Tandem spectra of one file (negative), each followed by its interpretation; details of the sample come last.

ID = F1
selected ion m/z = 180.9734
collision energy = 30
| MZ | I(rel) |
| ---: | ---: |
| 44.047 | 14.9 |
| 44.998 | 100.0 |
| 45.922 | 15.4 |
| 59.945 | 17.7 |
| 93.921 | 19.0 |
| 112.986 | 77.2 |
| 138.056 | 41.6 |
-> [M-H+HCOONa]- of C2HF3O2, probably Trifluoroacetic acid, O=C(O)C(F)(F)F. This ion alone may not settle the call. Elutes at 0.9 min.
Peaks: 112.986: C2F3O2- (loss of CHNaO2); 44.998: CHO2-

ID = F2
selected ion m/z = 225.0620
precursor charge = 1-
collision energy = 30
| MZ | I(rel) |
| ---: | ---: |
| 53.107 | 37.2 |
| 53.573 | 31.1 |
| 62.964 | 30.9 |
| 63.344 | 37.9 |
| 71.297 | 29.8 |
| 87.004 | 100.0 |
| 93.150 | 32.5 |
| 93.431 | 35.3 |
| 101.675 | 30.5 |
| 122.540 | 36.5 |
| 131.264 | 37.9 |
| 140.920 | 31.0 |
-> Tentative composition C7H13O8-. Some main peaks are unassigned, so the spectrum may be mixed. Elutes at 0.9 min.

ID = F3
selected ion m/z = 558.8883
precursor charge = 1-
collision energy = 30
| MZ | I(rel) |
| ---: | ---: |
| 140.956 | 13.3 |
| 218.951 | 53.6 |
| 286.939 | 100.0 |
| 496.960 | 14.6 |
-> Likely inorganic or metal-containing ion. Elutes at 0.9 min.

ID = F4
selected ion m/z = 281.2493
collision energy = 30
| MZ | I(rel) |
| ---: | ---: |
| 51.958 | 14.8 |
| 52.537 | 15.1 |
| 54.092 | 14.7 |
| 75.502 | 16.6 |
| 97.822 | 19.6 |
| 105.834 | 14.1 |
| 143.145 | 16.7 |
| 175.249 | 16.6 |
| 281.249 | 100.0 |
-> Composition C18H33O2-; not identified further. This scan alone may not settle the call. Elutes at 0.9 min.

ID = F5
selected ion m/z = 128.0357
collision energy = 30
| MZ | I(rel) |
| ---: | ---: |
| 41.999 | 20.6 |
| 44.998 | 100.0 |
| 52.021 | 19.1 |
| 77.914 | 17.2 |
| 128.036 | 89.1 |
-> C5H6NO3-; most likely C5H7NO3 as [M-H]-. No structure assigned. Elutes at 1.0 min.
Peaks: 128.036: C5H6NO3- (precursor); 44.998: CHO2- (loss of C4H5NO); 41.999: CNO- (loss of C4H6O2)
Possible structures for C5H7NO3 [M-H]- (probability): Pyroglutamic acid, O=C1CCC(C(=O)O)N1: 0.36; 2-cyano-3-methoxypropanoic acid, COCC(C#N)C(=O)O: 0.05; 3-cyano-3-methoxypropanoic acid, COC(C#N)CC(=O)O: 0.03; something else: 0.56

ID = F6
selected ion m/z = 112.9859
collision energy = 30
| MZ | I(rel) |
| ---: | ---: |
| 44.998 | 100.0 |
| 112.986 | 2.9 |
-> Tentative composition C2F3O2-. Some main peaks are unassigned, so the spectrum may be mixed. Elutes at 0.9 min.

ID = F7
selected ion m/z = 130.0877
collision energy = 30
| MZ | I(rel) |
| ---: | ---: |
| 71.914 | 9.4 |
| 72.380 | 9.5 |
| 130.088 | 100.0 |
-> Composition C6H12NO2-; not identified further. This scan alone may not settle the call. Elutes at 1.0 min.

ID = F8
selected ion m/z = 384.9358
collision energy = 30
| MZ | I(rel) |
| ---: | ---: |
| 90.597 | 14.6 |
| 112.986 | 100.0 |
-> Likely salt cluster ion: C6O6F9Na2-. This scan alone may not settle the call. Elutes at 0.9 min.

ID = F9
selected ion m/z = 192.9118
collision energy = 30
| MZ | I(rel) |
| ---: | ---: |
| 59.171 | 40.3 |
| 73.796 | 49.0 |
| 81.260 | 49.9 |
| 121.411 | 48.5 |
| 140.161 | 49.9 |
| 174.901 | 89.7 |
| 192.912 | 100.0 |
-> Likely inorganic or metal-containing ion. This scan alone may not settle the call. Elutes at 1.0 min.

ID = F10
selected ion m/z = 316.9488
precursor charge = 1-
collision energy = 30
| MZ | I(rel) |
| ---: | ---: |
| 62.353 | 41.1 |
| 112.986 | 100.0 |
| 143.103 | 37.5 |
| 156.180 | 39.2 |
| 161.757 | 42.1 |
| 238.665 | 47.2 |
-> Likely salt cluster ion: C5H5O10Na4-. This scan alone may not settle the call. Elutes at 1.0 min.

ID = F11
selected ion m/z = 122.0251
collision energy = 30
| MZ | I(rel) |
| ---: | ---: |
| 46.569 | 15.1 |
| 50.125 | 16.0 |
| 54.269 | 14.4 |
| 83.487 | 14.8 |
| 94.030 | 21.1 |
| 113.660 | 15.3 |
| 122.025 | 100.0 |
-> Composition C6H4NO2-; not identified further. This scan alone may not settle the call. Elutes at 1.0 min.

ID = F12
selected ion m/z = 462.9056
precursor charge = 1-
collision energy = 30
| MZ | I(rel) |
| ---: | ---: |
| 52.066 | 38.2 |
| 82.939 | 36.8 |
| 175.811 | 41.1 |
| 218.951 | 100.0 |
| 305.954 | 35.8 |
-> Likely inorganic or metal-containing ion. Elutes at 1.0 min.

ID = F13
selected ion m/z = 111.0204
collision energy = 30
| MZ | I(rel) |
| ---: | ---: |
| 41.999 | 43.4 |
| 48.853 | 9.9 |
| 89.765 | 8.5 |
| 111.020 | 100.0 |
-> Composition C4H3N2O2-; not identified further. This scan alone may not settle the call. Elutes at 0.9 min.
Peaks: 111.020: C4H3N2O2- (precursor); 41.999: CNO- (loss of C3H3NO)
Possible structures for C4H4N2O2 [M-H]- (probability): Uracil, O=c1cc[nH]c(=O)[nH]1: 0.14; something else: 0.86

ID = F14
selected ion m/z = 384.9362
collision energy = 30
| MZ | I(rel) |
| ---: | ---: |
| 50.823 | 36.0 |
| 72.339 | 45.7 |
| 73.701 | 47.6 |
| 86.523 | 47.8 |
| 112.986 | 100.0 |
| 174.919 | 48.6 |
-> Likely salt cluster ion: C6O6F9Na2-. This scan alone may not settle the call. Elutes at 1.0 min.

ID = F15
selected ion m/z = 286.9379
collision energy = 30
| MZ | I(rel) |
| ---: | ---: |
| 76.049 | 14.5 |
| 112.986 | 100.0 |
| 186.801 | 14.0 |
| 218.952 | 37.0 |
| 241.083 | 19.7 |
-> Likely inorganic or metal-containing ion. The spectrum may be mixed. Elutes at 0.9 min.

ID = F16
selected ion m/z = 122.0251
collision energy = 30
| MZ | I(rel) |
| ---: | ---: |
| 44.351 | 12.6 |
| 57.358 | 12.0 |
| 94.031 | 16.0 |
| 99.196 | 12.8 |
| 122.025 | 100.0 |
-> Composition C6H4NO2-; not identified further. This scan alone may not settle the call. Elutes at 0.9 min.

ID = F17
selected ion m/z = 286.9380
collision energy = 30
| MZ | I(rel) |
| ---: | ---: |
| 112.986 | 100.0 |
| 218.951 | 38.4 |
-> Likely inorganic or metal-containing ion. This scan alone may not settle the call. Elutes at 1.0 min.

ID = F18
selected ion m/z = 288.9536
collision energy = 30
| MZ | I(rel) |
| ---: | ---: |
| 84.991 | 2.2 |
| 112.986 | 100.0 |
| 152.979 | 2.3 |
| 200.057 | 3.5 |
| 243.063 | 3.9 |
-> Likely salt cluster ion: C4H5O9Na4-. Elutes at 0.9 min.

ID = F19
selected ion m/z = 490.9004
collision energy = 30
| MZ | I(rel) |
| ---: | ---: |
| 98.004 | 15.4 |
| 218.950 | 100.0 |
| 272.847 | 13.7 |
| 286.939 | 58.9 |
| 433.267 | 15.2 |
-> Likely inorganic or metal-containing ion. Elutes at 0.9 min.

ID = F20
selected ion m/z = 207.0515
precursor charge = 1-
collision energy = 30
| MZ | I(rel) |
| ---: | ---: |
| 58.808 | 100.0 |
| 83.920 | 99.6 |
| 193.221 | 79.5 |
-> Composition C7H11O7-; not identified further. This scan alone may not settle the call. Some main peaks are unassigned, so the spectrum may be mixed. Elutes at 1.0 min.

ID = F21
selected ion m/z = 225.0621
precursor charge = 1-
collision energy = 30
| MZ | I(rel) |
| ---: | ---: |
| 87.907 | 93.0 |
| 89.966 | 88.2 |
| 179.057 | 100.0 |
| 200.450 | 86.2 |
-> Composition C7H13O8-; not identified further. Some main peaks are unassigned, so the spectrum may be mixed. Elutes at 1.0 min.

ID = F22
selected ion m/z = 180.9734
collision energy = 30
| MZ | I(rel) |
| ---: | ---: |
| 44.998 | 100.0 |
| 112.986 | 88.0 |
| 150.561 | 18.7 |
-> [M-H+HCOONa]- of C2HF3O2, probably Trifluoroacetic acid, O=C(O)C(F)(F)F. Likely class: Carboxylic acids and derivatives. This ion alone may not settle the call. Elutes at 0.9 min.
Peaks: 112.986: C2F3O2- (loss of CHNaO2); 44.998: CHO2-

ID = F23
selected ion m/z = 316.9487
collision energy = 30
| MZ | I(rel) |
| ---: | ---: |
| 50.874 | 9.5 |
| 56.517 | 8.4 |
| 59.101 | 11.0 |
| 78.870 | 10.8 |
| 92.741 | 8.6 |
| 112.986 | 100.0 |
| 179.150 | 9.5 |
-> Likely salt cluster ion: C5H5O10Na4-. This scan alone may not settle the call. Elutes at 0.9 min.

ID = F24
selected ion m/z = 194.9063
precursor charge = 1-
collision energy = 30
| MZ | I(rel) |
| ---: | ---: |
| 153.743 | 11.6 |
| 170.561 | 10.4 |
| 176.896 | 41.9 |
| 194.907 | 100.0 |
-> Likely inorganic or metal-containing ion. This scan alone may not settle the call. Elutes at 0.9 min.

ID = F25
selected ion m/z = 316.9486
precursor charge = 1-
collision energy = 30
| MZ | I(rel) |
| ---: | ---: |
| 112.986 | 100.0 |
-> Likely salt cluster ion: C5H5O10Na4-. This scan alone may not settle the call. Elutes at 0.9 min.

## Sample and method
MS platform: Thermo Orbitrap Exploris 120
Group: thermophile
Method: negative ion mode
Material: sterilized milk culture
Strain: isolate CR2
Treatment: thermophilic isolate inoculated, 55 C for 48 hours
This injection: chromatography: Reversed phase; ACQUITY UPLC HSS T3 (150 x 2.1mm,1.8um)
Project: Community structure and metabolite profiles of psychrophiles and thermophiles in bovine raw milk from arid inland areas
